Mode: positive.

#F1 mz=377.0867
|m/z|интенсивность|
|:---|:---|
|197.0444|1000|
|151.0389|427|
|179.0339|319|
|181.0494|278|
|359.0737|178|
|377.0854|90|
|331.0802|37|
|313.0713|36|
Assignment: By mass alone: 151.0389 C8H7O3+. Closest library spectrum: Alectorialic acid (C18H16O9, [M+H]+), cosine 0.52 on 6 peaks; too weak to name it. Retention time: 1.8 min.

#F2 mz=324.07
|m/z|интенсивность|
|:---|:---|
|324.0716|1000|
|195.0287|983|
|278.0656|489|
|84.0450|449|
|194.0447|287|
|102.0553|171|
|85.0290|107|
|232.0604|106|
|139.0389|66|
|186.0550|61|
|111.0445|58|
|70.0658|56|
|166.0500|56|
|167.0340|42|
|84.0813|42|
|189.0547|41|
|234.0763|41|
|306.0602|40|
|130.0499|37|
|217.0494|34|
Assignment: By mass alone: 139.0389 C7H7O3+, 111.0445 C6H7O2+, 102.0553 C4H8NO2+, 85.0290 C4H5O2+, 84.0450 C4H6NO+, 70.0658 C4H8N+. Commonly read as 84.0450 (glutamate or glutamine fragment), though other structures fit. Retention time: 1.9 min.

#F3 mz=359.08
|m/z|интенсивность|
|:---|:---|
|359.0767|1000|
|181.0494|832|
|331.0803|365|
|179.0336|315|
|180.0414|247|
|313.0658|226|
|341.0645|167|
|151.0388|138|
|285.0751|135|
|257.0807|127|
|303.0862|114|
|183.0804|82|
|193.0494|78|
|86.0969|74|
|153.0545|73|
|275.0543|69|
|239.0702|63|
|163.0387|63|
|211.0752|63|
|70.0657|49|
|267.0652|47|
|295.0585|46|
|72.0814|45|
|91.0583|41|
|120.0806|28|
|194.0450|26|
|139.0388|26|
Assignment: Reads as calcium adduct ion (CaC17H19O6+). Retention time: 1.9 min.

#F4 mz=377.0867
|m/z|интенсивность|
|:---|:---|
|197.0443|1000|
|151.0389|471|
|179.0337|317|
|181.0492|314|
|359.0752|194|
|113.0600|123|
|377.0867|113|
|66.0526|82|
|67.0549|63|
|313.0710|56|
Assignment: By mass alone: 151.0389 C8H7O3+, 113.0600 C6H9O2+. Retention time: 1.9 min.

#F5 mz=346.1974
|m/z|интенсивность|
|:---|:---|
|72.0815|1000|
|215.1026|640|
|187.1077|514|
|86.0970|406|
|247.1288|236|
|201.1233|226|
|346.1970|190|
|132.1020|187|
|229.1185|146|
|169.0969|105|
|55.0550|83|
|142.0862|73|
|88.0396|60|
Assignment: By mass alone: 142.0862 C7H12NO2+, 132.1020 C6H14NO2+, 88.0396 C3H6NO2+, 86.0970 C5H12N+. Commonly read as 86.0970 (leucine or isoleucine immonium), though other structures fit. Retention time: 1.9 min.

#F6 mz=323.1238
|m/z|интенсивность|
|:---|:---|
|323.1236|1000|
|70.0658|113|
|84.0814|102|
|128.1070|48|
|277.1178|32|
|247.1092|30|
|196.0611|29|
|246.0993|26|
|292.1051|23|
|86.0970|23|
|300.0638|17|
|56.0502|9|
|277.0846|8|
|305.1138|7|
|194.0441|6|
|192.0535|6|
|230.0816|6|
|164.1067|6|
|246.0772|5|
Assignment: By mass alone: 128.1070 C7H14NO+, 86.0970 C5H12N+, 84.0814 C5H10N+. Commonly read as 86.0970 (leucine or isoleucine immonium), 84.0814 (lysine or pipecolate immonium), though other structures fit. Retention time: 1.9 min.

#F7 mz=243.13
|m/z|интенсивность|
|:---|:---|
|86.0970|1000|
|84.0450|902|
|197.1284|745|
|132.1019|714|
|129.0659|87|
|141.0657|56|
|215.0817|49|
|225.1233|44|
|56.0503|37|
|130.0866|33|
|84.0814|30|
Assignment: By mass alone: 132.1019 C6H14NO2+, 84.0450 C4H6NO+. Commonly read as 84.0450 (glutamate or glutamine fragment), though other structures fit. Retention time: 1.9 min.

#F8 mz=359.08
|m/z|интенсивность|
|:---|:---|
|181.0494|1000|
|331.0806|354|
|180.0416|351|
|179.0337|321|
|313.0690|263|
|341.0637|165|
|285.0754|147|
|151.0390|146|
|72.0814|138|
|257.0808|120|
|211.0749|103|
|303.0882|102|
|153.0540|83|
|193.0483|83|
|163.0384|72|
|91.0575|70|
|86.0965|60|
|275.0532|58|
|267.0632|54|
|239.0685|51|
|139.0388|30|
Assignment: Reads as calcium adduct ion (CaC17H19O6+). Retention time: 1.9 min.

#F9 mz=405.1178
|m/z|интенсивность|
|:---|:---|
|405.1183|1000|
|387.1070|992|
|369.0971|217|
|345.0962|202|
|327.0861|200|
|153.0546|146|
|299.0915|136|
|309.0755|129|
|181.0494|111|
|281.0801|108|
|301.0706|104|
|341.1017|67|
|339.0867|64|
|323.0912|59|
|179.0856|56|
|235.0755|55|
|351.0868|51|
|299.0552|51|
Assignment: By mass alone: 153.0546 C8H9O3+. Retention time: 1.9 min.

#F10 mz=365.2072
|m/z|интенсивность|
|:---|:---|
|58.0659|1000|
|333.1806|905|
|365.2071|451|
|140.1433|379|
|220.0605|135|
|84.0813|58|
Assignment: By mass alone: 140.1433 C9H18N+, 84.0813 C5H10N+. Retention time: 2.0 min.

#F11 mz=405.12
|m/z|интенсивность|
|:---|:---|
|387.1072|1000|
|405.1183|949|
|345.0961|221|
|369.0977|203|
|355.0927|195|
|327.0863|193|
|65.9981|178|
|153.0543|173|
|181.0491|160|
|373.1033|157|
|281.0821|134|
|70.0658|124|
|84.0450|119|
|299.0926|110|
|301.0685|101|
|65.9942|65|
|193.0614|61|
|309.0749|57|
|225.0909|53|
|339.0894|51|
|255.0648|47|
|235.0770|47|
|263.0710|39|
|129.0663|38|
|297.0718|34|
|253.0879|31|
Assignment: By mass alone: 84.0450 C4H6NO+, 70.0658 C4H8N+. Retention time: 2.0 min.

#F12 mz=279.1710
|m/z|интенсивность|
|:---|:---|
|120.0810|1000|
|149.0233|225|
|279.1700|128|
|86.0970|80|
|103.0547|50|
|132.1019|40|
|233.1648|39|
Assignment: By mass alone: 149.0233 C8H5O3+, 120.0810 C8H10N+, 86.0970 C5H12N+. Commonly read as 149.0233 (phthalate), 120.0810 (phenylalanine immonium), though other structures fit. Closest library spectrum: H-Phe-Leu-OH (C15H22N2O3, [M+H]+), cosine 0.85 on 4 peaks; too weak to name it. Retention time: 2.0 min.

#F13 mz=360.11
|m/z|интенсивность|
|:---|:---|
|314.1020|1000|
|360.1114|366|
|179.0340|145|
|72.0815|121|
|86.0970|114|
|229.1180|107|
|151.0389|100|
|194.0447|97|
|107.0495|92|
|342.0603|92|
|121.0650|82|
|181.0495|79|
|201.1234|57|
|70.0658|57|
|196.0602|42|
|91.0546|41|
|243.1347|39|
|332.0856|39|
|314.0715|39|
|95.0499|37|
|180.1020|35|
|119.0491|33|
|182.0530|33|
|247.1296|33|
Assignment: By mass alone: 151.0389 C8H7O3+, 121.0650 C8H9O+, 107.0495 C7H7O+, 86.0970 C5H12N+. Retention time: 2.0 min.

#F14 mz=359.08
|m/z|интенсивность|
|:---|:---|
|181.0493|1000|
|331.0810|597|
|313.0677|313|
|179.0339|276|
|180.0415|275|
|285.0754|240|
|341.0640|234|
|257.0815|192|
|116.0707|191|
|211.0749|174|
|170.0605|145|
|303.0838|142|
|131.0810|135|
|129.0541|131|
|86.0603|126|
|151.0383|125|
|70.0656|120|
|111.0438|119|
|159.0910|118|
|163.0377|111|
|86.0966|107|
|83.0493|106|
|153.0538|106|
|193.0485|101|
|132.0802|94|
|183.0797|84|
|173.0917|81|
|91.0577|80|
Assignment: Reads as calcium adduct ion (CaC17H19O6+). Retention time: 2.0 min.

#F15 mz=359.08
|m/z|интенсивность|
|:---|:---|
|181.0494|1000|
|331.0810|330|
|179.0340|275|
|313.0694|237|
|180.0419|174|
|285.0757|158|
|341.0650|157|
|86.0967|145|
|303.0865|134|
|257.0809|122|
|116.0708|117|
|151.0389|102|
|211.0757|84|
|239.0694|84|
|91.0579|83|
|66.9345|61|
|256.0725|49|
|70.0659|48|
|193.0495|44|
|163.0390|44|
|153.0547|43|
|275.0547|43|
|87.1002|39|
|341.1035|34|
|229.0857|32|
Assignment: Reads as calcium adduct ion (CaC17H19O6+). Retention time: 2.0 min.

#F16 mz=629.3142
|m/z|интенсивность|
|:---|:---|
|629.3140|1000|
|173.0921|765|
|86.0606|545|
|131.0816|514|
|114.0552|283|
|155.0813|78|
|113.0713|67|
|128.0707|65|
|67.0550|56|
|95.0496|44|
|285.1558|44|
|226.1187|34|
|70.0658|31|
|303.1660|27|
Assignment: By mass alone: 173.0921 C7H13N2O3+, 131.0816 C5H11N2O2+, 128.0707 C6H10NO2+, 114.0552 C5H8NO2+, 113.0713 C5H9N2O+, 95.0496 C6H7O+, 86.0606 C4H8NO+. Retention time: 2.1 min.

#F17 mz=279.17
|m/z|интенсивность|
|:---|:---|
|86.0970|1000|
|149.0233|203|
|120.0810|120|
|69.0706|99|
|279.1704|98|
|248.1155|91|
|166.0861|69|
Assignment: By mass alone: 149.0233 C8H5O3+, 120.0810 C8H10N+, 86.0970 C5H12N+. Commonly read as 149.0233 (phthalate), 86.0970 (leucine or isoleucine immonium), though other structures fit. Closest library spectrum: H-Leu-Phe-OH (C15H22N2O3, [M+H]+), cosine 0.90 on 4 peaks; too weak to name it. Retention time: 2.1 min.

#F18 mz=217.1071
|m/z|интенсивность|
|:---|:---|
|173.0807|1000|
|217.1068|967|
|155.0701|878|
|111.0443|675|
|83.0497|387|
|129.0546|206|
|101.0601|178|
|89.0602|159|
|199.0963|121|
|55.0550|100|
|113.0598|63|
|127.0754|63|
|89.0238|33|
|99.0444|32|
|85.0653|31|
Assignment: By mass alone: 129.0546 C6H9O3+, 127.0754 C7H11O2+, 113.0598 C6H9O2+, 111.0443 C6H7O2+, 101.0601 C5H9O2+, 89.0602 C4H9O2+, 83.0497 C5H7O+. Commonly read as 89.0602 (polyethylene glycol unit), though other structures fit. Retention time: 2.1 min.

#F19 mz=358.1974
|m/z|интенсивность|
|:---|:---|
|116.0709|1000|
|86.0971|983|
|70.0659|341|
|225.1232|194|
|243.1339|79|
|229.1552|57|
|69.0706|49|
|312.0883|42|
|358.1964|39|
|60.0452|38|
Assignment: By mass alone: 116.0709 C5H10NO2+, 86.0971 C5H12N+. Commonly read as 86.0971 (leucine or isoleucine immonium), though other structures fit. Retention time: 2.1 min.

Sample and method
Sample origin: Epicoccum nigrum
MS platform: Q Exactive Plus
Preparation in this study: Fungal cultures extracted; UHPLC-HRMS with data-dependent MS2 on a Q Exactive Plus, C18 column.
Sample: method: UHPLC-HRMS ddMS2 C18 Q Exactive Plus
Dataset: environmental fungi dataset 01
Tags: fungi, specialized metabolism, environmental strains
